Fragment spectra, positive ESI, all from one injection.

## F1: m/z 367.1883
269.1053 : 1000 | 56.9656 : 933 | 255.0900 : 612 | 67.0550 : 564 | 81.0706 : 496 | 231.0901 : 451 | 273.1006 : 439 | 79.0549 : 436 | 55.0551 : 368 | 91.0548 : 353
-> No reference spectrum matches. Formula: undetermined. Small ions: 91.0548 C7H7+. Possible markers: 91.0548 (benzyl or tropylium). Energy setting: 27.5.

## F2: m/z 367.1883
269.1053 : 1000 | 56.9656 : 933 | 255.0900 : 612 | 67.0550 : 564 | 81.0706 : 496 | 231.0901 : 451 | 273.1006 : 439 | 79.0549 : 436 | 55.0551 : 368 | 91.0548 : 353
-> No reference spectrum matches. Formula: undetermined. Small ions: 91.0548 C7H7+. Possible markers: 91.0548 (benzyl or tropylium). Energy setting: 27.5.

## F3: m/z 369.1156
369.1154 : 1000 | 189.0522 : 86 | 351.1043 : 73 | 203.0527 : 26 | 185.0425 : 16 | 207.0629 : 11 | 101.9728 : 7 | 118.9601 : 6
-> [M+Na]+ of C15H22O9; a weak lead is aucubin, OCC1=CC(O)C2C=COC(OC3OC(CO)C(O)C(O)C3O)C12 or something close to it. Likely class: Prenol lipids. Estimated probability 0.52. Energy setting: 27.5.
Annotated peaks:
185.0425 C6H10NaO5+
189.0522 C9H10NaO3+
203.0527 C6H12NaO6+
207.0629 C9H12NaO4+
369.1154 precursor
Structure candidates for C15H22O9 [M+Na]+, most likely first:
aucubin, OCC1=CC(O)C2C=COC(OC3OC(CO)C(O)C(O)C3O)C12 52%
CC1CC2C(OC3OC(CO)C(O)C(O)C3O)OC=CC2(O)C1=O 6%
OCC1=CC(O)C2C=COC(OC3C(O)OC(CO)C(O)C3O)C12 4%
other 38%

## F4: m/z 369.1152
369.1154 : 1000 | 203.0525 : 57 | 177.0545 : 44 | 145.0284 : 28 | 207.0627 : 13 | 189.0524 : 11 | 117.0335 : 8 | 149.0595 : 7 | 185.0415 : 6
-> Likely aucubin, OCC1=CC(O)C2C=COC(OC3OC(CO)C(O)C(O)C3O)C12 or a close isomer (C15H22O9, [M+Na]+). Likely class: Prenol lipids. Estimated probability 0.78. Energy setting: 27.5.
Annotated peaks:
117.0335 C8H5O+
145.0284 C9H5O2+
149.0595 C9H9O2+
177.0545 C10H9O3+
185.0415 C6H10NaO5+
189.0524 C9H10NaO3+
203.0525 C6H12NaO6+
207.0627 C9H12NaO4+
369.1154 precursor
Structure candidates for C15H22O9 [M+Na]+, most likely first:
aucubin, OCC1=CC(O)C2C=COC(OC3OC(CO)C(O)C(O)C3O)C12 78%
OCC1OC(OC2OC3CC4C=CC(C(O)O3)C42)C(O)C(O)C1O 4%
other 18%

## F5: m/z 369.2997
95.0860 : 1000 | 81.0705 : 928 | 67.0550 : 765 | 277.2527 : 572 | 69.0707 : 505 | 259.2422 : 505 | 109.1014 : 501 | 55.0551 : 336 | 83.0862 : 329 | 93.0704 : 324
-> Probably MG 19:2, C22H40O4, as [M+H]+. Estimated probability 0.80. Energy setting: 27.5.
Annotated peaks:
55.0551 C4H7+
67.0550 C5H7+
69.0707 C5H9+
81.0705 C6H9+
83.0862 C6H11+
93.0704 C7H9+
95.0860 C7H11+
109.1014 C8H13+
259.2422 C19H31+
277.2527 C19H33O+ (C3H8O3 lost)

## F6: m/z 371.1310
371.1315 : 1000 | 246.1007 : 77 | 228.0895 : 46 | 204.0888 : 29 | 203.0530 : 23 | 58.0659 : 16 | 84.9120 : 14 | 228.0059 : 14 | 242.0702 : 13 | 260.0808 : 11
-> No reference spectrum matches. Formula: undetermined. Energy setting: 27.5.

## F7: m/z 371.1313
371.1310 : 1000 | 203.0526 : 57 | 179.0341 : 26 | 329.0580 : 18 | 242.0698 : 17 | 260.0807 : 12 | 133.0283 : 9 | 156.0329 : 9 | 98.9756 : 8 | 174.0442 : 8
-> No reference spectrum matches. Formula: undetermined. Energy setting: 27.5.

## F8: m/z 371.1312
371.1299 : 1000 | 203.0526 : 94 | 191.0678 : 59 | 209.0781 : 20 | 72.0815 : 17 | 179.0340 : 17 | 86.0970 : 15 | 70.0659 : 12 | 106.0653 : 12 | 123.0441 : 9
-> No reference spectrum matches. Formula: undetermined. Precursor loses C6H10O5 to 209.0781, C6H12O6 to 191.0678. Small ions: 123.0441 C7H7O2+, 106.0653 C7H8N+, 86.0970 C5H12N+. Possible markers: 86.0970 (leucine or isoleucine immonium). Energy setting: 27.5.

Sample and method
Organism listed for the study: Leonurus japonicus
Instrument: Q Exactive
Data set: Reference metabolome of Leonurus japonicus, several tissues, redundant spectra removed
